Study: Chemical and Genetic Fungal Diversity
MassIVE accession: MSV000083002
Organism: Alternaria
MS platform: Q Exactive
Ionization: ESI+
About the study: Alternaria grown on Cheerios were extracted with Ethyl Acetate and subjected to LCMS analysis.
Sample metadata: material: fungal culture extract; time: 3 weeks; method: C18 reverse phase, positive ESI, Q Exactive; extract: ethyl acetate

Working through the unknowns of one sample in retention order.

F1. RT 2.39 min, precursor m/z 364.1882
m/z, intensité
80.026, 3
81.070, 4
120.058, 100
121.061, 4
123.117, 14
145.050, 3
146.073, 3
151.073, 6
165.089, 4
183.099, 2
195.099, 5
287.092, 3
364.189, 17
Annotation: Ion C17H31ClNO5+, likely [M+H]+ of C17H30ClNO5; structure open. Estimated probability 0.79.
Possible structures for C17H30ClNO5 [M+H]+ (probability): CC1(C)CC(OC(=O)CCC(=O)OCCO)CC(C)(C)N1CCCl (in silico), p=18% | something else, p=82%
Assigned peaks: 364.189 = C17H31ClNO5+ precursor | 123.117 = C9H15+ | 120.058 = C5H11ClN+ | 81.070 = C6H9+

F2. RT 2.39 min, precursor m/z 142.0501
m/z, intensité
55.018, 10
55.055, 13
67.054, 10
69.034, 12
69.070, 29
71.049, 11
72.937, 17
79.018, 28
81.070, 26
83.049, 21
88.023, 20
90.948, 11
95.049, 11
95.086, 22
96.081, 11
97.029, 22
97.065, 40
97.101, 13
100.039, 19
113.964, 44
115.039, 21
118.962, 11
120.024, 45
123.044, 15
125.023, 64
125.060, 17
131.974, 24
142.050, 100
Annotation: Composition C6H8NO3+; not identified further. This scan alone may not settle the call.

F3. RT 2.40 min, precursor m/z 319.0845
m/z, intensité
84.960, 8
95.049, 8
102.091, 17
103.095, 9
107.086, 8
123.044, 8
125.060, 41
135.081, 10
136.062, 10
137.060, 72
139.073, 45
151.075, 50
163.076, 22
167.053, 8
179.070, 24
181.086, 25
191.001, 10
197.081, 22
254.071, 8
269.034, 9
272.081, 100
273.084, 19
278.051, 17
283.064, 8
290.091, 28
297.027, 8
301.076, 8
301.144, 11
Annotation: Ion C13H19O7S+, likely [M+H]+ of C13H18O7S; structure open. Estimated probability 0.81.
Assigned peaks: 283.064 = C13H15O5S+ (loss of 2 H2O) | 197.081 = C10H13O4+ (loss of C3H6O3S) | 191.001 = C6H7O5S+ (loss of C7H12O2) | 181.086 = C10H13O3+ (loss of C3H6O4S) | 179.070 = C10H11O3+ (loss of C3H8O4S) | 167.053 = C9H11OS+ (loss of C4H8O6) | 163.076 = C10H11O2+ (loss of C3H8O5S) | 151.075 = C9H11O2+ (loss of C4H8O5S) | 137.060 = C8H9O2+ (loss of C5H10O5S) | 135.081 = C9H11O+ (loss of C4H8O6S) | 125.060 = C7H9O2+ (loss of C6H10O5S) | 123.044 = C7H7O2+ (loss of C6H12O5S) | 107.086 = C8H11+ | 95.049 = C6H7O+

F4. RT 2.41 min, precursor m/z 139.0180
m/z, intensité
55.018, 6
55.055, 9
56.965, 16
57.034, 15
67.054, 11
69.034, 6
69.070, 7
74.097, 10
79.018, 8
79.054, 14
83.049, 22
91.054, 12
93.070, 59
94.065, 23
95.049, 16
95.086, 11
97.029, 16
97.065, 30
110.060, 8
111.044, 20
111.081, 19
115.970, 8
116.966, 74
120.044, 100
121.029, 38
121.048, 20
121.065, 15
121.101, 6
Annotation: Fragments with one fitting formula: 55.055 C4H7+.

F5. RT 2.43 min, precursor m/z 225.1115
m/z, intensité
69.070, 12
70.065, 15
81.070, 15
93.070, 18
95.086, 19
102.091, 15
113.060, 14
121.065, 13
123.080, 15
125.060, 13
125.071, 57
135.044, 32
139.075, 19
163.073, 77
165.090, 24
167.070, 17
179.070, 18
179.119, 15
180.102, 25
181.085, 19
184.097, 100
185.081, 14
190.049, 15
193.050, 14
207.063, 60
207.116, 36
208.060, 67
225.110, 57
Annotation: Precursor loses C2H6O to 179.070, C2H4O2 to 165.090, C5H8O4 to 93.070. Fragments with one fitting formula: 125.060 C7H9O2+, 123.080 C8H11O+, 121.065 C8H9O+, 113.060 C6H9O2+, 102.091 C5H12NO+, 95.086 C7H11+, 93.070 C7H9+, 81.070 C6H9+, 70.065 C4H8N+, 69.070 C5H9+.

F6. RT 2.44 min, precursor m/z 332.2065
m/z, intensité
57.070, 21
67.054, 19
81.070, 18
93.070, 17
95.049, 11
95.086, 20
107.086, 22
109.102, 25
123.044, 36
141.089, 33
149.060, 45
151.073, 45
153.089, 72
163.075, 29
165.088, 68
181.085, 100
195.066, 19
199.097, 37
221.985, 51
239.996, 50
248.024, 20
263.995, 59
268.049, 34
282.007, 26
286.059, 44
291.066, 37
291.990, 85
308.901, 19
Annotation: Tentative composition C16H30NO6+. This scan alone may not settle the call. Some main peaks are unassigned, so the spectrum may be mixed.

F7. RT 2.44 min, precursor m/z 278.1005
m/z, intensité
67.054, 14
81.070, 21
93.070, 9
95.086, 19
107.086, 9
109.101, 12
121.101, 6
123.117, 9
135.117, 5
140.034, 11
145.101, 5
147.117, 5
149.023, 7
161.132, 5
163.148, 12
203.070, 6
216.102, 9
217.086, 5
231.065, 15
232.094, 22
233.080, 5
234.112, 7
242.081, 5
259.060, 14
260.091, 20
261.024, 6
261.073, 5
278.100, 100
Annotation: Tentative composition C12H17NNaO5+. This scan alone may not settle the call. Estimated probability 0.71.
Assigned peaks: 278.100 = C12H17NNaO5+ precursor | 261.073 = C12H14NaO5+ (loss of NH3) | 232.094 = C11H15NNaO3+ (loss of CH2O2) | 203.070 = C12H11O3+ (loss of H6NNaO2) | 149.023 = C8H5O3+ (loss of C4H12NNaO2) | 147.117 = C11H15+ (loss of CH2NNaO5) | 145.101 = C11H13+ (loss of CH4NNaO5) | 140.034 = C6H6NO3+ (loss of C6H11NaO2) | 135.117 = C10H15+ (loss of C2H2NNaO5) | 123.117 = C9H15+ (loss of C3H2NNaO5) | 121.101 = C9H13+ (loss of C3H4NNaO5) | 109.101 = C8H13+ (loss of C4H4NNaO5) | 107.086 = C8H11+ (loss of C4H6NNaO5) | 95.086 = C7H11+ (loss of C5H6NNaO5) | 93.070 = C7H9+ (loss of C5H8NNaO5) | 81.070 = C6H9+ (loss of C6H8NNaO5) | 67.054 = C5H7+

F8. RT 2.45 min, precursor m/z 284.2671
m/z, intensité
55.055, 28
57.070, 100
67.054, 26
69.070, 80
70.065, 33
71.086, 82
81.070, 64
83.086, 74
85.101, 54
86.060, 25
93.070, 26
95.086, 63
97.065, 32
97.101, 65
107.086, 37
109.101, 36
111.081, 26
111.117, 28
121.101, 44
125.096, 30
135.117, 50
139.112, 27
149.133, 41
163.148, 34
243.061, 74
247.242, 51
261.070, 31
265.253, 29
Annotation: Fragments with one fitting formula: 83.086 C6H11+, 81.070 C6H9+, 71.086 C5H11+, 70.065 C4H8N+, 69.070 C5H9+, 67.054 C5H7+, 57.070 C4H9+, 55.055 C4H7+.

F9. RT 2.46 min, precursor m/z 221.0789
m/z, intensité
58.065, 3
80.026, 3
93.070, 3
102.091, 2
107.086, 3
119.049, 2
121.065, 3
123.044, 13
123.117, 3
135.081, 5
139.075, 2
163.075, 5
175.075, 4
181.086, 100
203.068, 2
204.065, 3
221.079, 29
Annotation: Ion C10H14NaO4+, likely [M+Na]+ of C10H14O4; structure open. This scan alone may not settle the call. Estimated probability 0.86.
Assigned peaks: 221.079 = C10H14NaO4+ precursor | 181.086 = C10H13O3+ (loss of HNaO) | 163.075 = C10H11O2+ (loss of H3NaO2) | 135.081 = C9H11O+ (loss of CH3NaO3) | 123.044 = C7H7O2+ (loss of C3H7NaO2)

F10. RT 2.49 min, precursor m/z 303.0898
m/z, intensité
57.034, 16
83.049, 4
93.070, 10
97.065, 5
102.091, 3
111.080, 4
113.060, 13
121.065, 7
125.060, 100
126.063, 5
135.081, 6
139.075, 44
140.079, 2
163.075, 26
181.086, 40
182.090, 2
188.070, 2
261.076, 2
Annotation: Fragments with one fitting formula: 139.075 C8H11O2+, 135.081 C9H11O+, 125.060 C7H9O2+, 121.065 C8H9O+, 113.060 C6H9O2+, 93.070 C7H9+, 57.034 C3H5O+. Formula candidates: C13H19O6S+ 0.24.

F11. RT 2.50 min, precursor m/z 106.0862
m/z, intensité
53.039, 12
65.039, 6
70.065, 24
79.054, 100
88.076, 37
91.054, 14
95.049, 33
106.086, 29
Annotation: Composition C4H12NO2+; not identified further. Some main peaks are unassigned, so the spectrum may be mixed.

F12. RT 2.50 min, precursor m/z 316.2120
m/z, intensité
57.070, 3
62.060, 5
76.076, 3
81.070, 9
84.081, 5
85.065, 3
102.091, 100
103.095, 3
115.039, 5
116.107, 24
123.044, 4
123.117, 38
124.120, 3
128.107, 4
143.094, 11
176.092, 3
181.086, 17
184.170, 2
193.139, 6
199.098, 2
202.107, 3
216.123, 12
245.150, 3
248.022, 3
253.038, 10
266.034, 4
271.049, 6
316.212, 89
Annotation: [M+H]+ of C16H29NO5; a weak lead is COC(=O)CCC(=O)OCCN1C(C)(C)CC(O)CC1(C)C or something close to it. Estimated probability 0.52.
Possible structures for C16H29NO5 [M+H]+ (probability): COC(=O)CCC(=O)OCCN1C(C)(C)CC(O)CC1(C)C, p=20% | C=C(CC(=O)OC)OOCCN1C(C)(C)CC(O)CC1(C)C, p=6% | COC(=O)CCC(=O)OCCN1C(C)(C)CCC(O)C1(C)C, p=5% | COC(=O)CCC(=O)OC1CC(C)(C)N(CCO)C(C)(C)C1 (in silico), p=3% | something else, p=66%
Assigned peaks: 316.212 = C16H30NO5+ precursor | 216.123 = C10H18NO4+ (loss of C6H12O) | 128.107 = C7H14NO+ (loss of C9H16O4) | 123.117 = C9H15+ (loss of C7H15NO5) | 123.044 = C7H7O2+ (loss of C9H23NO3) | 116.107 = C6H14NO+ | 115.039 = C5H7O3+ | 102.091 = C5H12NO+ | 84.081 = C5H10N+ | 81.070 = C6H9+ | 62.060 = C2H8NO+

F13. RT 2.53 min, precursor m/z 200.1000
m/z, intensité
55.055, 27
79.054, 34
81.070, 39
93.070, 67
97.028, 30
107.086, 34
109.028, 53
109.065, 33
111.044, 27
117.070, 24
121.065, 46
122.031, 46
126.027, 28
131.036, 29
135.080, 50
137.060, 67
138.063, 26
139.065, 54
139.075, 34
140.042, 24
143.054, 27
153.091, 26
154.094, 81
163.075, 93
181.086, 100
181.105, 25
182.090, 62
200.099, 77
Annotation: Ion C10H15O4+, likely [M+H]+ of C10H14O4; structure open. What was isolated is the M+1 isotope of that ion. Estimated probability 0.85.

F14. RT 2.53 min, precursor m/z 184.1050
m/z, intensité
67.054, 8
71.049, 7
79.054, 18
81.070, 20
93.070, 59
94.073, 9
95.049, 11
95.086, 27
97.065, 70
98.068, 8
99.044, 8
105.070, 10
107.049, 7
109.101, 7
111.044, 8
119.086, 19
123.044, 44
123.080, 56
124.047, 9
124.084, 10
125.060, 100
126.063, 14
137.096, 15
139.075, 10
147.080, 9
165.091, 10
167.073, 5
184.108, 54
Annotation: Ion C10H15O3+, likely [M+H]+ of C10H14O3; structure open. What was isolated is the M+1 isotope of that ion. Estimated probability 0.92.

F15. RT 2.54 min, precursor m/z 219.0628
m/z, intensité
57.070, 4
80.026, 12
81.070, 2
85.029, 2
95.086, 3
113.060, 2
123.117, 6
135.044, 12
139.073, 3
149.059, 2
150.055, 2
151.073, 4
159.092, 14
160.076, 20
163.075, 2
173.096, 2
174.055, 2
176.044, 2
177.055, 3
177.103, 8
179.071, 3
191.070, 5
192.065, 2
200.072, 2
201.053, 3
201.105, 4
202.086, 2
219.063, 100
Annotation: Tentative composition C10H12NaO4+. This scan alone may not settle the call.

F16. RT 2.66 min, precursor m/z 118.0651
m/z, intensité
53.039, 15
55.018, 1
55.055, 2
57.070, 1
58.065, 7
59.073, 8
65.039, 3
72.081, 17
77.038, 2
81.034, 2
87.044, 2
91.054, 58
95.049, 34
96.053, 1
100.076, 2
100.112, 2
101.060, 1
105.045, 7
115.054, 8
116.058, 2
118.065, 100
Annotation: Composition C8H8N+; not identified further.

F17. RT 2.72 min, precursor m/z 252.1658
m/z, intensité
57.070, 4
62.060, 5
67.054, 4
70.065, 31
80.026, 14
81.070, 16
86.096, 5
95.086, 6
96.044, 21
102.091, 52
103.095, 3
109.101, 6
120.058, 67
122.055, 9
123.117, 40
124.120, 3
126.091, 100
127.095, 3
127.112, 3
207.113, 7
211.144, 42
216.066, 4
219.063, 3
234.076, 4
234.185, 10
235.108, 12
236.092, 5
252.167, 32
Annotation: Unknown.

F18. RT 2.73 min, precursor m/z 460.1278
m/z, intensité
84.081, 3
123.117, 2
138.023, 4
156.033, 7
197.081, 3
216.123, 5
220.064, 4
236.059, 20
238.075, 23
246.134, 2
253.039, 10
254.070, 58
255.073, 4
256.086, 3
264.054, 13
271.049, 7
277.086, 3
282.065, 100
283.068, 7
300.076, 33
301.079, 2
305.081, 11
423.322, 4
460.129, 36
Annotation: Formula candidates: C19H28NO8P2+ 0.31.

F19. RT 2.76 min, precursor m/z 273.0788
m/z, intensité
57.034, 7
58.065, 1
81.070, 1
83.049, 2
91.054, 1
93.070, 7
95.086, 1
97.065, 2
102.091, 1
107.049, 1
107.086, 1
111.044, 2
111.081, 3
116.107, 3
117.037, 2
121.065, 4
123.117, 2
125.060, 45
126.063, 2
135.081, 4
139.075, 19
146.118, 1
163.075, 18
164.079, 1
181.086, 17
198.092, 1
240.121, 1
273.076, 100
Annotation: Formula candidates: C12H17O5S+ 0.52; C14H14N2O2P+ 0.48. The first would be C12H16O5S as [M+H]+. Under C12H17O5S+: assigned ions: 181.086 C10H13O3+, 163.075 C10H11O2+, 139.075 C8H11O2+, 135.081 C9H11O+, 125.060 C7H9O2+, 123.117 C9H15+, 121.065 C8H9O+, 117.037 C5H9OS+, 111.081 C7H11O+, 111.044 C6H7O2+, 97.065 C6H9O+, 93.070 C7H9+, 57.034 C3H5O+.
